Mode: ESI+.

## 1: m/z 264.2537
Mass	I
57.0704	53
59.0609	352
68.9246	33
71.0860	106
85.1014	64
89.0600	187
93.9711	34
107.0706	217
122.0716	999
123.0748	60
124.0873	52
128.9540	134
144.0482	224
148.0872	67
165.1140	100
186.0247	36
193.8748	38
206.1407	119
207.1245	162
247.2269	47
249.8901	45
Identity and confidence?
Ion formula C14H34NO3+; adduct and structure open. This scan alone may not settle the call. Eluted at 5.4 min.

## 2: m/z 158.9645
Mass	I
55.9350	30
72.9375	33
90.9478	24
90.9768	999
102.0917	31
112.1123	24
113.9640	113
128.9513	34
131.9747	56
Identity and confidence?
Likely inorganic or metal-containing ion. (p = 0.80). Eluted at 5.4 min.

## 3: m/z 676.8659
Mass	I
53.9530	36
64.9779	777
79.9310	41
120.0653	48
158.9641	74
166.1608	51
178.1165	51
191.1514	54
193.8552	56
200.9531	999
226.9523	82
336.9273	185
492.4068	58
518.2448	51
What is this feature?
Likely inorganic or metal-containing ion. (p = 0.80). Eluted at 5.4 min.

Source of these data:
Acquired on: Q Exactive
Sample: method: Q Exactive, C18 reverse phase, positive mode; run type: blank
Dataset: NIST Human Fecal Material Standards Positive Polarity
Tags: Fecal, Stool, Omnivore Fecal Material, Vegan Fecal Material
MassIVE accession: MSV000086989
